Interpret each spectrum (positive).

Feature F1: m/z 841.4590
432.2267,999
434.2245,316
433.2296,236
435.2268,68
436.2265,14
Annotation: Tentative composition C46H72Cl2N2NaO6+. Another ion of the same compound would help confirm this. (p = 0.61). Eluted at 5.7 min.

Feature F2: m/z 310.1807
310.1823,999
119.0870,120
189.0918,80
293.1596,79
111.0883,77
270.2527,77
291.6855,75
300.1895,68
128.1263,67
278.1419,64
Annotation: Tentative composition C20H24NO2+. Eluted at 5.8 min.

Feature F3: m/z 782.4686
375.2515,999 C23H35O4+
430.2111,419 C20H32NO9+
376.2549,391
432.2121,154
431.2111,127
433.2100,41
248.8521,37
355.2075,37
274.0051,37
408.9795,36
Annotation: Tentative composition C41H68NO13+. (p = 0.56). Eluted at 6.7 min.

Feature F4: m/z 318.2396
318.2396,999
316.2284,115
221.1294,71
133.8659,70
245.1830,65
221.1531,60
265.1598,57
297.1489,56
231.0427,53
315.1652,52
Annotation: Tentative composition C18H33NNaO2+. Another ion of the same compound would help confirm this. Eluted at 6.9 min.

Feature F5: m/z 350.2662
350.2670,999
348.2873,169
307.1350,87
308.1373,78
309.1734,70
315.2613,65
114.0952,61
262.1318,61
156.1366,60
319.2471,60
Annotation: Tentative composition C21H36NO3+. This scan alone may not settle the call. Eluted at 7.0 min.

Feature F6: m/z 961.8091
492.4018,999
493.4029,350
494.5607,166 C34H72N+
957.6882,87
494.4042,84
226.9534,83
270.2409,73 C16H32NO2+
269.8596,61
844.2355,59
495.5831,58
Annotation: Tentative composition C56H110N2NaO8+. Another ion of the same compound would help confirm this. (p = 0.71). Eluted at 10.5 min.

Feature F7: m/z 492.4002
492.4030,999 C28H55NNaO4+ (precursor)
270.2425,337 C16H32NO2+
326.3029,93 C20H40NO2+ (C8H15NaO2 lost)
271.2464,55
214.1818,54 C12H24NO2+
226.9510,25
288.9174,24
272.2488,23
490.3061,21
242.2058,21
Annotation: C28H55NNaO4+; most likely C28H55NO4 as [M+Na]+. No structure assigned. Another ion of the same compound would help confirm this. (p = 0.89). Eluted at 10.5 min.

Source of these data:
Source: Cyanobacteria
Mass spectrometer: maXis
Preparation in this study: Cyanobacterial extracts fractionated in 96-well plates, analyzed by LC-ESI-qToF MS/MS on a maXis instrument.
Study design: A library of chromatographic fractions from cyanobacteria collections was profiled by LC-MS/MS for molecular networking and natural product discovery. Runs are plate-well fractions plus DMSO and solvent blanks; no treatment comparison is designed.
Method: LC-ESI-qToF MS/MS, maXis
Title: Cyanobacteria
Repository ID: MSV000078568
